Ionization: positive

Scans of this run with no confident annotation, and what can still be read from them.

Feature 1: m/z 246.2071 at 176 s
Big peaks [50-100%]: 104.0695 [C4H10NO2+ loss of C9H18O] / 246.2056 [precursor]. Small peaks [0-10%]: 98.9758 / 105.0709 / 105.0981 / 124.0867 / 149.0127 / 169.0731 / 181.0914 / 194.0340 / 203.0233 / 218.0271 / 228.2024 / 235.0844.
What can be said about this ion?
Likely formula C13H27NO3 ([M+H]+, ion C13H28NO3+). This scan alone may not settle the call.

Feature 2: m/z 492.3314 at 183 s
Big peaks [50-100%]: 104.0701 [C4H10NO2+] / 492.3327 [precursor]. Small peaks [0-10%]: 105.0752.
Identity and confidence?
Tentative composition C28H46NO6+.

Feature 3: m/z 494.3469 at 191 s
Big peaks [50-100%]: 104.0699 [C4H10NO2+]. Mid-size peaks [10-50%]: 494.3489. Small peaks [0-10%]: 104.0338 / 106.0771 / 154.9793 / 277.1106 / 396.9728 / 433.1534 / 492.3456.
Which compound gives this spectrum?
Tentative composition C28H48NO6+.

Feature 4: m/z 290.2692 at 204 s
Big peaks [50-100%]: 290.2693 [precursor]. Mid-size peaks [10-50%]: 198.2214 [C13H28N+ loss of C3H8O3]. Small peaks [0-10%]: 104.0693 / 186.2238 / 199.2284 / 224.2352 / 225.2430 / 226.2336 / 272.2599 [C16H34NO2+ loss of H2O] / 273.2635.
What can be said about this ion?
[M+H]+ of C16H35NO3; a weak lead is 2-(dodecylamino)-2-(hydroxymethyl)propane-1,3-diol, CCCCCCCCCCCCNC(CO)(CO)CO or something close to it.
Possible structures for C16H35NO3 [M+H]+ (probability): 2-(dodecylamino)-2-(hydroxymethyl)propane-1,3-diol, CCCCCCCCCCCCNC(CO)(CO)CO 65%; none of these 35%

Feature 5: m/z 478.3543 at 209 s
Big peaks [50-100%]: 104.0707 [C4H10NO2+] / 478.3547 [precursor]. Small peaks [0-10%]: 105.0723 / 196.9695 / 258.9280 / 301.0269 / 332.9113 / 402.0892 / 406.1172 / 417.3898 / 447.8520 / 476.2978.
What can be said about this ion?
Tentative composition C28H48NO5+.
Possible structures for C28H47NO5 [M+H]+ (probability): CCOC(=O)CNC(=O)CCC(C)C1CCC2C3C(O)CC4CC(O)CCC4(C)C3CCC12C 6%; CCOC(=O)CNC(=O)CCC(C)C1CCC2C3CCC4CC(O)CCC4(C)C3CC(O)C12C 5%; gamma-aminobutyroursodeoxycholic acid, CC(CCC(=O)NCCCC(=O)O)C1CCC2C3C(O)CC4CC(O)CCC4(C)C3CCC12C 4%; none of these 85%

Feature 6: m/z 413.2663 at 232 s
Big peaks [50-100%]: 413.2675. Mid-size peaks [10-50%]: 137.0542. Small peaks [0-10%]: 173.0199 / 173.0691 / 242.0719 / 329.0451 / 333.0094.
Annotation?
Tentative composition C24H38NaO4+. This scan alone may not settle the call.

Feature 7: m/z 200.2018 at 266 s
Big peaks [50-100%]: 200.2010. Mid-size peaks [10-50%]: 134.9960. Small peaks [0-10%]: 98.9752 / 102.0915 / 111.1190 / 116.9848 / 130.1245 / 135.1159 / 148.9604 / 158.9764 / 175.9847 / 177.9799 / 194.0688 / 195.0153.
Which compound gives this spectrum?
Tentative composition C12H26NO+. This scan alone may not settle the call.

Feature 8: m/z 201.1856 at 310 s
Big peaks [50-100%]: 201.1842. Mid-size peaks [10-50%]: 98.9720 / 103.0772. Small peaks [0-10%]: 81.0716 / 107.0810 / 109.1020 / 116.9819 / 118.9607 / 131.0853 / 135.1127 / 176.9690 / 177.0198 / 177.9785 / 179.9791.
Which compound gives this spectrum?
Composition C12H25O2+; not identified further. This scan alone may not settle the call.
